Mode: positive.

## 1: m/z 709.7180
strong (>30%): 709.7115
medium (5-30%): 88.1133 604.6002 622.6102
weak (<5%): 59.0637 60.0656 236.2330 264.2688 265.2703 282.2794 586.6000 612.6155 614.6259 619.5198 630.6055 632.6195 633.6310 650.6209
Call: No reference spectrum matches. Candidate ion formulas, none certain: C45H93N2O3+ (42% of fragment height). By mass alone: 88.1133 C5H14N+. It comes off at 8.5 min.

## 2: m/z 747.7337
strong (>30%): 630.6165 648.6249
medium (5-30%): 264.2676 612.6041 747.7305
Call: Tentatively the lipid Cer 48:3;O2 (C48H91NO3, [M+NH4]+). It comes off at 8.5 min.
Annotated peaks: 747.7305 C48H95N2O3+ precursor | 648.6249 C42H82NO3+ | 630.6165 C42H80NO2+ | 264.2676 C18H34N+

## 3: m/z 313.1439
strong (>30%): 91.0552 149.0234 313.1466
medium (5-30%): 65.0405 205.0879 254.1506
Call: [M+H]+ of C19H20O4; probably Benzyl butyl phthalate, CCCCOC(=O)c1ccccc1C(=O)OCc1ccccc1 or a near isomer. Likely class: Benzene and substituted derivatives. It comes off at 8.5 min.
Candidates for C19H20O4 [M+H]+, with the chance of each: Benzyl butyl phthalate, CCCCOC(=O)c1ccccc1C(=O)OCc1ccccc1, p=0.45 | not listed, p=0.55
Annotated peaks: 313.1466 C19H21O4+ precursor | 149.0234 C8H5O3+ | 91.0552 C7H7+

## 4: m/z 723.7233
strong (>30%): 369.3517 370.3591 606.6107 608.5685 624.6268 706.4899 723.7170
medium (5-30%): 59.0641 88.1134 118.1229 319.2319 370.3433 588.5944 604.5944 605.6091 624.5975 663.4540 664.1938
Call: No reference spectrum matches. Formula: undetermined. By mass alone: 118.1229 C6H16NO+. It comes off at 8.5 min.

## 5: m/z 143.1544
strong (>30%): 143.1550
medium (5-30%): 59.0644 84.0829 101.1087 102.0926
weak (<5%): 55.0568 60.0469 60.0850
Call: Ion formula probably C8H19N2+. The call may need more than this one scan. It comes off at 8.5 min.

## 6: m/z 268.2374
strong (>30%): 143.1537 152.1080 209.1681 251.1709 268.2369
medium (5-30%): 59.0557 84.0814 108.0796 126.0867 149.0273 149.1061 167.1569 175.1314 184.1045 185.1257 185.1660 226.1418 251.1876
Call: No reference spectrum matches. Formula: undetermined. By mass alone: 152.1080 C9H14NO+, 143.1537 C8H19N2+, 84.0814 C5H10N+. Commonly read as 84.0814 (lysine or pipecolate immonium), though other structures fit. It comes off at 8.5 min.

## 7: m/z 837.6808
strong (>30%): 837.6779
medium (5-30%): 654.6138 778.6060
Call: [M+Na]+ of SM 42:1;O2, C47H95N2O6P. It comes off at 8.6 min.
Annotated peaks: 837.6779 C47H95N2NaO6P+ precursor | 778.6060 C44H86NNaO6P+

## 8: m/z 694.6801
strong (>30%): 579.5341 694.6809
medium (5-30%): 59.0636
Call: Likely inorganic or metal-containing ion. It comes off at 8.7 min.

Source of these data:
Organism or sample type: Homo sapiens
Method: positive mode
Material: postmortem serum
Clinical group: Sudden Infant Death Syndrome
Data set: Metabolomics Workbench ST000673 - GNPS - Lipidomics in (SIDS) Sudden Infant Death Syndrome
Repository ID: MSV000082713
